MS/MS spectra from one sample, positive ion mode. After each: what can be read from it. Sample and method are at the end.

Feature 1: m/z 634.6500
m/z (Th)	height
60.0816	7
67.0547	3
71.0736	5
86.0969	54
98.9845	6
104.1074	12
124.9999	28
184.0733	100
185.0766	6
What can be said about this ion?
Reads as inorganic or metal-containing ion. A better scan would help confirm this. Observed at 12.1 min.

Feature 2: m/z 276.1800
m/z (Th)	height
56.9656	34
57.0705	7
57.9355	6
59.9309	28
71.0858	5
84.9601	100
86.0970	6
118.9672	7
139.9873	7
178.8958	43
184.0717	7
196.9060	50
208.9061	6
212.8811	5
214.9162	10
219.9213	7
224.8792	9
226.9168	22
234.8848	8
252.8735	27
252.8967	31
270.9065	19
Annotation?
Reads as inorganic or metal-containing ion. Observed at 12.1 min.

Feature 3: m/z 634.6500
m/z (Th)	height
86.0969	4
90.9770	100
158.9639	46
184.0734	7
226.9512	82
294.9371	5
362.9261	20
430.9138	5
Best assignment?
Reads as inorganic or metal-containing ion. Observed at 12.1 min.

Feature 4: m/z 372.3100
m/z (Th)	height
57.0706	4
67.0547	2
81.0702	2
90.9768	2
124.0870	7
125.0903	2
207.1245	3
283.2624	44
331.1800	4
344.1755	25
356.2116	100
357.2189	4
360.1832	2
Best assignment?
Ion formula probably C21H42NO4+. A better scan would help confirm this. Observed at 12.1 min.

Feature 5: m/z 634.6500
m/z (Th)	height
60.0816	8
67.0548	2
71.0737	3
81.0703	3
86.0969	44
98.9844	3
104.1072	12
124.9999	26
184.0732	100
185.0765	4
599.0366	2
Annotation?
Reads as inorganic or metal-containing ion. A better scan would help confirm this. Observed at 12.2 min.

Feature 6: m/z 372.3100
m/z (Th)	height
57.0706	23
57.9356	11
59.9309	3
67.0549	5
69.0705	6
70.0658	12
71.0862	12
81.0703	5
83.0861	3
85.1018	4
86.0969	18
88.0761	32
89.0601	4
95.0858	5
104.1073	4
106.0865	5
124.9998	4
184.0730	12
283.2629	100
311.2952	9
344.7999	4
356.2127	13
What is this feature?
Ion formula probably C21H42NO4+. A better scan would help confirm this. Observed at 12.1 min.
Peak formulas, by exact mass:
311.2952 C20H39O2+ loss of CH3NO2
283.2629 C18H35O2+ loss of C3H7NO2
106.0865 C4H12NO2+
95.0858 C7H11+
88.0761 C4H10NO+
86.0969 C5H12N+
85.1018 C6H13+
81.0703 C6H9+
71.0862 C5H11+
70.0658 C4H8N+
69.0705 C5H9+
67.0549 C5H7+
57.0706 C4H9+

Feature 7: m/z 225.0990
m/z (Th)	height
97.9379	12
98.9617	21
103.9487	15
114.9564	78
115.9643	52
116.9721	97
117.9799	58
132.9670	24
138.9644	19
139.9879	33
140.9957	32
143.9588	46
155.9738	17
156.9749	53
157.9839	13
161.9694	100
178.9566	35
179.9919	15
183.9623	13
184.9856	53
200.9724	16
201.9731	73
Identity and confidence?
Reads as inorganic or metal-containing ion. Observed at 12.1 min.

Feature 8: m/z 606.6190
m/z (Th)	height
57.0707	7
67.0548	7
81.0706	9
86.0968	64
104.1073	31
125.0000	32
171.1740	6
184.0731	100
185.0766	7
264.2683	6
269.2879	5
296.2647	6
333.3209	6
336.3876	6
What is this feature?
Fragments with one fitting formula: 104.1073 C5H14NO+, 86.0968 C5H12N+, 81.0706 C6H9+, 67.0548 C5H7+, 57.0707 C4H9+. Commonly read as 104.1073 (choline), though other structures fit. Observed at 12.2 min.

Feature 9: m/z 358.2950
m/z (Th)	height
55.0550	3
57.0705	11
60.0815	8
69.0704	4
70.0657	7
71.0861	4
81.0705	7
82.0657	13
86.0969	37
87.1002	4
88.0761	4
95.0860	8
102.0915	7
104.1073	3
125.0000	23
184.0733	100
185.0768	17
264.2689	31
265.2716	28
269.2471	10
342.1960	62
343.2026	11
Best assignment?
Fragments with one fitting formula: 95.0860 C7H11+, 86.0969 C5H12N+, 82.0657 C5H8N+, 81.0705 C6H9+, 70.0657 C4H8N+, 60.0815 C3H10N+, 57.0705 C4H9+. Observed at 12.1 min.

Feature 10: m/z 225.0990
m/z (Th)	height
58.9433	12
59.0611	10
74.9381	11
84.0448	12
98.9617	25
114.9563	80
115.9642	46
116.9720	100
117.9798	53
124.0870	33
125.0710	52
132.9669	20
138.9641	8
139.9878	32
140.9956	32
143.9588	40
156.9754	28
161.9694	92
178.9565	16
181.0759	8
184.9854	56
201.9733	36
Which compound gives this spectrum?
Reads as inorganic or metal-containing ion. A better scan would help confirm this. Observed at 12.1 min.

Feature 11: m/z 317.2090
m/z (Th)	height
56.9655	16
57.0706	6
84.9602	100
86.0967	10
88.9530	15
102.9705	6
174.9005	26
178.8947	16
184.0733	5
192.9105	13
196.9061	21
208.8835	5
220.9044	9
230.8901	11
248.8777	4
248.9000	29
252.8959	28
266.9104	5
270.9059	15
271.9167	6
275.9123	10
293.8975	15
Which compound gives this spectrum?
Fragments with one fitting formula: 86.0967 C5H12N+, 57.0706 C4H9+. Observed at 12.2 min.

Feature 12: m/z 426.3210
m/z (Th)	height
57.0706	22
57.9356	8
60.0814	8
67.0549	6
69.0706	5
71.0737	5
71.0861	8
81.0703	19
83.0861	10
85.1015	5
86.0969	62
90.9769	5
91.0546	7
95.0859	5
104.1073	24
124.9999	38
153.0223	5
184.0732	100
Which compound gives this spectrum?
Fragments with one fitting formula: 104.1073 C5H14NO+, 95.0859 C7H11+, 91.0546 C7H7+, 86.0969 C5H12N+, 85.1015 C6H13+, 83.0861 C6H11+, 81.0703 C6H9+, 71.0861 C5H11+, 69.0706 C5H9+, 67.0549 C5H7+, 60.0814 C3H10N+, 57.0706 C4H9+. Commonly read as 104.1073 (choline), though other structures fit. Observed at 12.1 min.

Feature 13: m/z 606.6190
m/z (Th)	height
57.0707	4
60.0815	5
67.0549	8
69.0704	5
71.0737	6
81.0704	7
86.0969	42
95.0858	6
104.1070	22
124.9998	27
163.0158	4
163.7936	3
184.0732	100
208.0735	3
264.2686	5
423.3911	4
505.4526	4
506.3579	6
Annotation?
Fragments with one fitting formula: 104.1070 C5H14NO+, 95.0858 C7H11+, 86.0969 C5H12N+, 81.0704 C6H9+, 69.0704 C5H9+, 67.0549 C5H7+, 60.0815 C3H10N+. Commonly read as 104.1070 (choline), though other structures fit. Observed at 12.1 min.

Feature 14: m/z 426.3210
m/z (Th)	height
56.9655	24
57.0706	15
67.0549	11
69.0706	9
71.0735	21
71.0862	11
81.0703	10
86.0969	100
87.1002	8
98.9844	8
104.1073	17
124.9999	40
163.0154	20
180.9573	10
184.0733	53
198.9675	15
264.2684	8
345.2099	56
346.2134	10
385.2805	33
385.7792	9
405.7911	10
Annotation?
Fragments with one fitting formula: 104.1073 C5H14NO+, 86.0969 C5H12N+, 81.0703 C6H9+, 71.0862 C5H11+, 69.0706 C5H9+, 67.0549 C5H7+, 57.0706 C4H9+. Commonly read as 104.1073 (choline), though other structures fit. Observed at 12.1 min.

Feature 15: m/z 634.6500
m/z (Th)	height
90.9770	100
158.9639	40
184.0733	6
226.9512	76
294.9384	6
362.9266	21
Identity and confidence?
Reads as inorganic or metal-containing ion. Observed at 12.1 min.

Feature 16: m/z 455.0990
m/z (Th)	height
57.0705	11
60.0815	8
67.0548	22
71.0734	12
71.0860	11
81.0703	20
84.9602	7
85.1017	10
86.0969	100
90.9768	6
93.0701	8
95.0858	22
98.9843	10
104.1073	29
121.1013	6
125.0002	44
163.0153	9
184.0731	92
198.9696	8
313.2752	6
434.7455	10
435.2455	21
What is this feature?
Reads as inorganic or metal-containing ion. A better scan would help confirm this. Observed at 12.1 min.

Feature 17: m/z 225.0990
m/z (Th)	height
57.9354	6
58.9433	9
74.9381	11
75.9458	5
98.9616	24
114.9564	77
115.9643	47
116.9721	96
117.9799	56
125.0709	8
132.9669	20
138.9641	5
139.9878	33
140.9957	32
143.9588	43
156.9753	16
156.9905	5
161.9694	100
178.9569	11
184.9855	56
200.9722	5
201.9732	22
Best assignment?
Reads as inorganic or metal-containing ion. A better scan would help confirm this. Observed at 12.1 min.

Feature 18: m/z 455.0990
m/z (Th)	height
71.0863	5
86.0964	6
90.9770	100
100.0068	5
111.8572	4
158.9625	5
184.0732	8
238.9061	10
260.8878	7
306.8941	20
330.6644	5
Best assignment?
Reads as inorganic or metal-containing ion. Observed at 12.1 min.

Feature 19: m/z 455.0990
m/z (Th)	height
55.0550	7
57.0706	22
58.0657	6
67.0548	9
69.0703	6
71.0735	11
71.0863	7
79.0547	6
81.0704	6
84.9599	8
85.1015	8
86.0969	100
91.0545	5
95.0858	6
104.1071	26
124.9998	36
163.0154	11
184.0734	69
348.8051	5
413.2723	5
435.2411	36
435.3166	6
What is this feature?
Reads as inorganic or metal-containing ion. A better scan would help confirm this. Observed at 12.2 min.

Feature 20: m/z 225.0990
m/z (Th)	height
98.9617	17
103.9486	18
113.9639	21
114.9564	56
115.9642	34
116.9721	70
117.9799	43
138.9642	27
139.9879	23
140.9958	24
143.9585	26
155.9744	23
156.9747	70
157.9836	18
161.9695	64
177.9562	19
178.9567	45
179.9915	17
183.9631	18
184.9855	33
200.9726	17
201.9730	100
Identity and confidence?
Reads as inorganic or metal-containing ion. Observed at 12.2 min.

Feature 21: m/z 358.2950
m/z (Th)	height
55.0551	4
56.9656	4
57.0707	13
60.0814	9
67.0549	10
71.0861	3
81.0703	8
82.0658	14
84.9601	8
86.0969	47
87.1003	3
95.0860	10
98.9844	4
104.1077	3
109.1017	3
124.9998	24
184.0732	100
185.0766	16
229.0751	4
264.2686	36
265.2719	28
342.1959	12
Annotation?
Fragments with one fitting formula: 95.0860 C7H11+, 86.0969 C5H12N+, 82.0658 C5H8N+, 81.0703 C6H9+, 67.0549 C5H7+, 60.0814 C3H10N+, 57.0707 C4H9+. Observed at 12.1 min.

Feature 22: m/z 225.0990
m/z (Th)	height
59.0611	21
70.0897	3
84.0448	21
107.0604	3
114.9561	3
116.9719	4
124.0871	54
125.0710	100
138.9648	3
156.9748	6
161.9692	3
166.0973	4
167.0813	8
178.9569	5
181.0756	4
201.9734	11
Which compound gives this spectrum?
Reads as inorganic or metal-containing ion. A better scan would help confirm this. Observed at 12.1 min.

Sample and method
Source: Papio
Mass spectrometer: Q Exactive
Preparation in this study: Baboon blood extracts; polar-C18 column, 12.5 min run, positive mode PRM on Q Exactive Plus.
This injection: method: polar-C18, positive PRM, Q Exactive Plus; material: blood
Project: Massive UTEP BB Pos PRM 04192019
